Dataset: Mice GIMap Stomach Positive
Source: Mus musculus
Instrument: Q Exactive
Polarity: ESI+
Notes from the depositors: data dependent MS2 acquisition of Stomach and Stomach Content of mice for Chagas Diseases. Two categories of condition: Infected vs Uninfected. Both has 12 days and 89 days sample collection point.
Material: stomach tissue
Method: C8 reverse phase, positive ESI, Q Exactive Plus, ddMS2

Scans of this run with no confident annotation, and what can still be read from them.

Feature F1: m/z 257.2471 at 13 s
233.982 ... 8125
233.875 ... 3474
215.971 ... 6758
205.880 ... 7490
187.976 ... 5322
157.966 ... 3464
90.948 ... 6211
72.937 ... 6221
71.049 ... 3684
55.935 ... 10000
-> Tentative composition C16H33O2+. Some main peaks are unassigned, so the spectrum may be mixed.

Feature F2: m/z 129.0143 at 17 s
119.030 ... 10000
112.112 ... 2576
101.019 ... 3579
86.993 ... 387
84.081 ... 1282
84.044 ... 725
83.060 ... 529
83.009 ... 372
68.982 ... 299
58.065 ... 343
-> Probably not a sample metabolite as such: magnesium adduct ion, MgC2H5N2O3+.

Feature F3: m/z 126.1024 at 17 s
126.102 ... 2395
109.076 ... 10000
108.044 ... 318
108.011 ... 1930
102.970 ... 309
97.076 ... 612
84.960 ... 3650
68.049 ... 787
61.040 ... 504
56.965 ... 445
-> [M+H]+ of C6H11N3; best candidate, uncertain: 1-Methylhistamine, Cn1cnc(CCN)c1. This spectrum alone may not be enough to confirm it.
Assigned peaks: 68.049: C4H6N+; 97.076: C5H9N2+; 109.076: C6H9N2+; 126.102: C6H12N3+ precursor
Structure candidates for C6H11N3 [M+H]+, most likely first: 1-Methylhistamine, Cn1cnc(CCN)c1 (53%); 2-(2-methyl-1H-imidazol-5-yl)ethanamine, Cc1ncc(CCN)[nH]1 (11%); other (36%)

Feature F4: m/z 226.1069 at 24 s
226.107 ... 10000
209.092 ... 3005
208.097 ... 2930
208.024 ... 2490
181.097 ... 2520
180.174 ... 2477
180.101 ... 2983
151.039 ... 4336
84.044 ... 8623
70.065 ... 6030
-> C11H16NO4+; most likely C11H15NO4 as [M+H]+. No structure assigned.
Assigned peaks: 70.065: C4H8N+; 84.044: C4H6NO+; 151.039: C8H7O3+; 180.101: C10H14NO2+; 208.097: C11H14NO3+; 226.107: C11H16NO4+ precursor

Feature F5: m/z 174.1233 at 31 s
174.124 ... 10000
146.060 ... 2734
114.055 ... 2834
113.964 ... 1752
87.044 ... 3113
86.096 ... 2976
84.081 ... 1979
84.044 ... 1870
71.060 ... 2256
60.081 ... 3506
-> C7H16N3O2+; most likely C7H15N3O2 as [M+H]+. No structure assigned.
Assigned peaks: 60.081: C3H10N+; 71.060: C3H7N2+; 84.044: C4H6NO+; 84.081: C5H10N+; 86.096: C5H12N+; 87.044: C4H7O2+; 114.055: C5H8NO2+; 174.124: C7H16N3O2+ precursor
Structure candidates for C7H15N3O2 [M+H]+, most likely first: CN=C(NC)NCCCC(=O)O (in silico) (18%); C[N+](C)=C(N)NCCCC(=O)[O-] (in silico) (3%); other (79%)

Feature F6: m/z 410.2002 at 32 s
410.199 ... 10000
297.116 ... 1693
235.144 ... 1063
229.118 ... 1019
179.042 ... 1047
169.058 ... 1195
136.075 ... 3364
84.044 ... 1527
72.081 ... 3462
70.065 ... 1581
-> [M+Na]+ of C16H29N5O6; a weak lead is Leu-Gln-Gln, CC(C)CC(N)C(=O)NC(CCC(N)=O)C(=O)NC(CCC(N)=O)C(=O)O or something close to it. This ion alone may not settle the call.
Assigned peaks: 70.065: C4H8N+; 72.081: C4H10N+; 84.044: C4H6NO+; 136.075: C8H10NO+; 169.058: C5H10N2NaO3+; 179.042: C6H8N2NaO3+; 229.118: C10H17N2O4+; 235.144: C13H19N2O2+; 297.116: C10H18N4NaO5+; 410.199: C16H29N5NaO6+ precursor

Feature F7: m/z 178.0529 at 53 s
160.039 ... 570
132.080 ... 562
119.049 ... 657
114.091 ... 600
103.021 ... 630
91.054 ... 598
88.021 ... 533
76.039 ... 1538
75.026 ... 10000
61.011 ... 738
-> Tentative composition C6H12NO3S+. This spectrum alone may not be enough to confirm it.
Assigned peaks: 61.011: C2H5S+; 75.026: C3H7S+; 76.039: C2H6NO2+; 88.021: C3H6NS+; 103.021: C4H7OS+; 114.091: C6H12NO+
Structure candidates for C6H11NO3S [M+H]+, most likely first: 2-(3-methylsulfanylpropanoylamino)acetic acid, CSCCC(=O)NCC(=O)O (in silico) (15%); other (85%)

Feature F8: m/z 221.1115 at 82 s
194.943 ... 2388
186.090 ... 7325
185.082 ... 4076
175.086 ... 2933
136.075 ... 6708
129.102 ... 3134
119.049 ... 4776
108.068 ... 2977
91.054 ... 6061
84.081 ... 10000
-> Fragments with one fitting formula: 129.102 C6H13N2O+, 91.054 C7H7+, 84.081 C5H10N+.

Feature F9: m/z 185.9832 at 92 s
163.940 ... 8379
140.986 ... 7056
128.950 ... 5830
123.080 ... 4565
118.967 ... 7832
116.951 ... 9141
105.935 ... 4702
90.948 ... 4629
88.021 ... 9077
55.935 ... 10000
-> Unassigned.

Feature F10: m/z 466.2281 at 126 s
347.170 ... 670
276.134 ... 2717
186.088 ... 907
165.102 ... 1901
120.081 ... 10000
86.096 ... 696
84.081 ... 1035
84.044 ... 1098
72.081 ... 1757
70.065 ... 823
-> Formula candidates: C21H32N5O7+ (score 0.24, explains 100%). Fragments with one fitting formula: 165.102 C9H13N2O+, 120.081 C8H10N+, 86.096 C5H12N+, 84.081 C5H10N+, 84.044 C4H6NO+, 72.081 C4H10N+, 70.065 C4H8N+.

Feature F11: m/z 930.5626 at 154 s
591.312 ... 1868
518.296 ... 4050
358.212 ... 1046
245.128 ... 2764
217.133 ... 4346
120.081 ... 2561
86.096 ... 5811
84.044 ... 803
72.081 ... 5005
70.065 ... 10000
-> C46H76N9O11+; most likely C46H75N9O11 as [M+H]+. No structure assigned.
Assigned peaks: 70.065: C4H8N+; 72.081: C4H10N+; 84.044: C4H6NO+; 86.096: C5H12N+; 120.081: C8H10N+; 217.133: C13H17N2O+; 245.128: C14H17N2O2+; 358.212: C20H28N3O3+; 591.312: C28H43N6O8+

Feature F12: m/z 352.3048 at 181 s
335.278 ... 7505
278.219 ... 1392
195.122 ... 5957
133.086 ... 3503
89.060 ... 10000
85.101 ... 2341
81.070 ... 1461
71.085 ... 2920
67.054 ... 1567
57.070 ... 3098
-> [M+NH4]+ of C18H38O5; a weak lead is 2-[2-[2-(2-decoxyethoxy)ethoxy]ethoxy]ethanol, CCCCCCCCCCOCCOCCOCCOCCO or something close to it.
Assigned peaks: 57.070: C4H9+; 67.054: C5H7+; 71.085: C5H11+; 81.070: C6H9+; 85.101: C6H13+; 195.122: C8H19O5+; 335.278: C18H39O5+
Structure candidates for C18H38O5 [M+NH4]+, most likely first: 2-[2-[2-(2-decoxyethoxy)ethoxy]ethoxy]ethanol, CCCCCCCCCCOCCOCCOCCOCCO (60%); 2-[2-[2-[2-(8-methylnonoxy)ethoxy]ethoxy]ethoxy]ethanol, CC(C)CCCCCCCOCCOCCOCCOCCO (3%); other (37%)

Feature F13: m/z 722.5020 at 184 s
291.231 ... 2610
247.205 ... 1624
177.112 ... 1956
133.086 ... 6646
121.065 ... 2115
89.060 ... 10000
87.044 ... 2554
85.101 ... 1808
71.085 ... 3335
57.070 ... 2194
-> [M+NH4]+ of C37H68O12; a weak lead is CCCCCCCCCc1ccc(OCCOCCOCCOCCOCCOCCOCCOCCOCCOCCOCCO)cc1 or something close to it.
Assigned peaks: 57.070: C4H9+; 71.085: C5H11+; 85.101: C6H13+; 87.044: C4H7O2+; 89.060: C4H9O2+; 121.065: C8H9O+; 133.086: C6H13O3+; 177.112: C8H17O4+; 247.205: C17H27O+; 291.231: C19H31O2+
Structure candidates for C37H68O12 [M+NH4]+, most likely first: CCCCCCCCCc1ccc(OCCOCCOCCOCCOCCOCCOCCOCCOCCOCCOCCO)cc1 (37%); CCCCCCC(C)(C)c1ccc(OCCOCCOCCOCCOCCOCCOCCOCCOCCOCCOCCO)cc1 (11%); CCC(C)CCC(CC)c1ccc(OCCOCCOCCOCCOCCOCCOCCOCCOCCOCCOCCO)cc1 (6%); other (46%)

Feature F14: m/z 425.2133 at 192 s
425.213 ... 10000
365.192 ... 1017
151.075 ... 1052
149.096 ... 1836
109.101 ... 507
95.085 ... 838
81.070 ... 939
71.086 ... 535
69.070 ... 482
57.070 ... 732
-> Formula candidates: C26H33O3S+ (score 0.79, explains 100%); C20H34NaO8+ (score 0.14, explains 100%). Assuming C26H33O3S+: fragments: 365.192 C24H29OS+, 151.075 C9H11O2+, 149.096 C10H13O+, 109.101 C8H13+, 95.085 C7H11+, 81.070 C6H9+, 71.086 C5H11+, 69.070 C5H9+, 57.070 C4H9+. Neutral losses: C2H4O2 to 365.192.

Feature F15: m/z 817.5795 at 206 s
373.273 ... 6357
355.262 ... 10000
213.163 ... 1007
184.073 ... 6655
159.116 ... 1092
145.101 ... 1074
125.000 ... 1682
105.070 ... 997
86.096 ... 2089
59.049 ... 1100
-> Fragments with one fitting formula: 159.116 C12H15+, 145.101 C11H13+, 105.070 C8H9+, 86.096 C5H12N+, 59.049 C3H7O+.

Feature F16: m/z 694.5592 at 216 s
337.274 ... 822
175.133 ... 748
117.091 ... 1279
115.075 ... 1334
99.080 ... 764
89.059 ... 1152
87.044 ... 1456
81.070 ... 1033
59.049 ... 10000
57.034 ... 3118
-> Formula candidates: C41H76NO7+ (score 0.87, explains 96%). If right, neutral C41H75NO7, [M+H]+. Assuming C41H76NO7+: peaks explained: 337.274 C21H37O3+, 175.133 C9H19O3+, 117.091 C6H13O2+, 115.075 C6H11O2+, 99.080 C6H11O+, 87.044 C4H7O2+, 81.070 C6H9+, 59.049 C3H7O+, 57.034 C3H5O+.

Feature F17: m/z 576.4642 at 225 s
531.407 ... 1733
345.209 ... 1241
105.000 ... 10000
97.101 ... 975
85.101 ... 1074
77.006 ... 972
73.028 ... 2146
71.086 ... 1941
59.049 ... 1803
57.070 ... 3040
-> C32H66NO5S+; most likely C32H62O5S as [M+NH4]+. No structure assigned.
Assigned peaks: 57.070: C4H9+; 59.049: C3H7O+; 71.086: C5H11+; 73.028: C3H5O2+; 77.006: C2H5OS+; 85.101: C6H13+; 97.101: C7H13+; 105.000: C3H5O2S+; 531.407: C30H59O5S+
Structure candidates for C32H62O5S [M+NH4]+, most likely first: CCCCCCCCCCCCCCOC(=O)CCS(=O)CCC(=O)OCCCCCCCCCCCC (in silico) (20%); other (80%)

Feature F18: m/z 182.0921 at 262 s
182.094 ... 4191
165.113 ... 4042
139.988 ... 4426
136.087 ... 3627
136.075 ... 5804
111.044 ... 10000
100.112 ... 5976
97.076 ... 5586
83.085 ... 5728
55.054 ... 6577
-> Tentative composition C8H12N3O2+.
Assigned peaks: 55.054: C4H7+; 83.085: C6H11+; 97.076: C5H9N2+; 111.044: C6H7O2+; 136.087: C7H10N3+
Structure candidates for C8H11N3O2 [M+H]+, most likely first: CC(=O)C(=O)NCCc1cnc[nH]1 (in silico) (11%); other (89%)

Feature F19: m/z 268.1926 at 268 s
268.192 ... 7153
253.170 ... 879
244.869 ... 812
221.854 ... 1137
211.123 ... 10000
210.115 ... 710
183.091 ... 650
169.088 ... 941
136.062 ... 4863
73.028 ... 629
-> Fragments with one fitting formula: 73.028 C3H5O2+.

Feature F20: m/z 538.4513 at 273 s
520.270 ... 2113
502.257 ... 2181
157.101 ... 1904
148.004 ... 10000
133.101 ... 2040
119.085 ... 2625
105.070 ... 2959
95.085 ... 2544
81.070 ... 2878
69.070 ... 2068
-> Fragments with one fitting formula: 157.101 C12H13+, 133.101 C10H13+, 119.085 C9H11+, 105.070 C8H9+, 95.085 C7H11+, 81.070 C6H9+, 69.070 C5H9+.

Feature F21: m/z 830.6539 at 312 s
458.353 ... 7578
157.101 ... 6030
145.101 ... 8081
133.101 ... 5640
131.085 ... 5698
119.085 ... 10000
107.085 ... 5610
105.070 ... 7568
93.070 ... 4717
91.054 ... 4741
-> Fragments with one fitting formula: 157.101 C12H13+, 145.101 C11H13+, 133.101 C10H13+, 131.085 C10H11+, 119.085 C9H11+, 107.085 C8H11+, 105.070 C8H9+, 93.070 C7H9+, 91.054 C7H7+.

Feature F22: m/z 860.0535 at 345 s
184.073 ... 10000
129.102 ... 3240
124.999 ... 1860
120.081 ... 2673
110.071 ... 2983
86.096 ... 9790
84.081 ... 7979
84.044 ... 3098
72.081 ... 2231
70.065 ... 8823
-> Fragments with one fitting formula: 129.102 C6H13N2O+, 120.081 C8H10N+, 110.071 C5H8N3+, 86.096 C5H12N+, 84.081 C5H10N+, 84.044 C4H6NO+, 72.081 C4H10N+, 70.065 C4H8N+.

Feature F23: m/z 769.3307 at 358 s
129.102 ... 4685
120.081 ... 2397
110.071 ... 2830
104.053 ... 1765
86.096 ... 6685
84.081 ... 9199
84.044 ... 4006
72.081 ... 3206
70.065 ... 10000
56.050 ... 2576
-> Fragments with one fitting formula: 129.102 C6H13N2O+, 120.081 C8H10N+, 110.071 C5H8N3+, 86.096 C5H12N+, 84.081 C5H10N+, 84.044 C4H6NO+, 72.081 C4H10N+, 70.065 C4H8N+, 56.050 C3H6N+.
